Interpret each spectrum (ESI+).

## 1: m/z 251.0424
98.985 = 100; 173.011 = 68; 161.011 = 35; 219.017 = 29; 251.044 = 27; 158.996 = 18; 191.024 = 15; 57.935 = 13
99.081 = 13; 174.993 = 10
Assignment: Fragments with one fitting formula: 99.081 C6H11O+. Tentative formulas, best first: C8H12ClN2O5+ (score 0.18, explains 65%). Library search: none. The spectrum may be mixed. Observed at 1017 s. CE 32.

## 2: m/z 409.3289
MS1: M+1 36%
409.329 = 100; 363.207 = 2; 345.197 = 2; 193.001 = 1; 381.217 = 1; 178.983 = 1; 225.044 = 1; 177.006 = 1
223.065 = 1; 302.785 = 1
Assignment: Composition C23H46NaO4+; not identified further. Another ion of the same compound would help confirm this. Observed at 1020 s. CE 32.

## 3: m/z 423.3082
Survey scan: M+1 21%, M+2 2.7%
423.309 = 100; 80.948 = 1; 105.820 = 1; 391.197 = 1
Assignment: Best ion formula, uncertain: C23H44NaO5+. Another ion of the same compound would help confirm this. Observed at 1015 s. CE 32.

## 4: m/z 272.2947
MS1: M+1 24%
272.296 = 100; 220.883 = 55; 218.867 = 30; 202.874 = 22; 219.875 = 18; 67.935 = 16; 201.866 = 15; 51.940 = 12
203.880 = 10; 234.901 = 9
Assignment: Likely inorganic or metal-containing ion. This scan alone may not settle the call. Observed at 1017 s. CE 32.

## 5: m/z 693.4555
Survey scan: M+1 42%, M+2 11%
693.453 = 100 precursor; 505.350 = 23 C28H50NaO6+; 211.094 = 17 C9H16NaO4+; 437.214 = 14 C21H34NaO8+; 227.128 = 7 C12H19O4+; 125.096 = 6 C8H13O+; 97.101 = 5 C7H13+; 77.045 = 3
184.074 = 3; 249.107 = 3
Assignment: Best ion formula, uncertain: C37H66NaO10+. Observed at 1015 s. CE 32.

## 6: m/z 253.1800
197.118 = 100 C11H17O3+; 87.080 = 53 C5H11O+; 98.984 = 45; 141.054 = 42 C7H9O3+; 74.938 = 29; 210.884 = 28; 175.006 = 26; 179.108 = 16
57.070 = 14 C4H9+; 211.883 = 13
Assignment: C15H25O3+; most likely C15H24O3 as [M+H]+. No structure assigned. The spectrum may be mixed. Observed at 1017 s. CE 32.

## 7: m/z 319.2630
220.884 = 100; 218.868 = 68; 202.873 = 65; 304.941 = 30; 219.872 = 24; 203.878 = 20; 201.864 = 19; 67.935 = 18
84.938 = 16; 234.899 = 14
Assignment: Best ion formula, uncertain: C21H35O2+. Another ion of the same compound would help confirm this. Some main peaks are unassigned, so the spectrum may be mixed. The spectrum may be mixed. Observed at 1016 s. CE 32.

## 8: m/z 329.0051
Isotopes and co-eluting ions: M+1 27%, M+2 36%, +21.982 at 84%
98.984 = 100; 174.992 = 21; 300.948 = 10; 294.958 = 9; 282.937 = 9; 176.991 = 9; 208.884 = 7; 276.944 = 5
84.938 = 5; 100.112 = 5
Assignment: Likely inorganic or metal-containing ion. Observed at 1015 s. CE 32.

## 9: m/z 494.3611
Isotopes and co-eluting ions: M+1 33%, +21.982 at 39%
322.346 = 100 C22H44N+; 340.358 = 46 C22H46NO+; 476.344 = 23; 269.956 = 23; 184.076 = 7; 105.033 = 7 C7H5O+; 95.085 = 6; 234.070 = 6
87.941 = 6; 311.786 = 5
Assignment: Tentatively the lipid LPE O-20:1 (C25H52NO6P, [M+H]+). Observed at 1016 s. CE 32.

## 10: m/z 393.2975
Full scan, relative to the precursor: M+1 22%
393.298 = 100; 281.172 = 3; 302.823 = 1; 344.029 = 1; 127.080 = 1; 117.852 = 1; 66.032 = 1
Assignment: Tentatively Di(2-ethylhexyl) adipate, CCCCC(CC)COC(=O)CCCCC(=O)OCC(CC)CCCC (C22H42O4, [M+Na]+). Observed at 1015 s. CE 32.

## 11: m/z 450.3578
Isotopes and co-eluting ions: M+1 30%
60.081 = 100 C3H10N+; 184.074 = 25 C9H12O4+•; 169.851 = 13
Assignment: Best ion formula, uncertain: C27H48NO4+. Observed at 1014 s. CE 32.

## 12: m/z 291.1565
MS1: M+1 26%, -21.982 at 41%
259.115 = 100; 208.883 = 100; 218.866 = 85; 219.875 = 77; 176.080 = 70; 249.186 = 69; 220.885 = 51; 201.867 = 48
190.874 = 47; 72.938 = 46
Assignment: Likely inorganic or metal-containing ion. Observed at 1018 s. CE 32.

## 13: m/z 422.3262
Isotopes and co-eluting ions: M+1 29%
149.024 = 100 C8H5O3+; 80.948 = 36; 226.096 = 23
Assignment: C25H44NO4+; most likely C25H40O4 as [M+NH4]+. No structure assigned. This scan alone may not settle the call. Observed at 1014 s. CE 32.

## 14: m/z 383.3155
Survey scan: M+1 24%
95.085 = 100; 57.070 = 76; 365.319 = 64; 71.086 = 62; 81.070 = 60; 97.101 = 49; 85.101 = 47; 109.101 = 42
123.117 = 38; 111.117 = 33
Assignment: Fragments with one fitting formula: 123.117 C9H15+, 111.117 C8H15+, 109.101 C8H13+, 97.101 C7H13+, 95.085 C7H11+, 85.101 C6H13+, 81.070 C6H9+, 71.086 C5H11+, 57.070 C4H9+. No confident formula. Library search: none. Observed at 1016 s. CE 32.

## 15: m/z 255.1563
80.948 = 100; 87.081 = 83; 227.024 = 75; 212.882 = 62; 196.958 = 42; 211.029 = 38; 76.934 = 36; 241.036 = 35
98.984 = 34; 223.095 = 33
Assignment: Fragments with one fitting formula: 87.081 C5H11O+. No confident formula. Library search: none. The spectrum may be mixed. Observed at 1017 s. CE 32.

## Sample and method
Mass spectrometer: Thermo Q Exactive HF-X Orbitrap
Sample: run type: pooled QC; chromatography: Reversed phase; Acquity UPLC HSS T3 C18 (100 x 2.1mm, 1.8um); material: Seminal plasma
Project: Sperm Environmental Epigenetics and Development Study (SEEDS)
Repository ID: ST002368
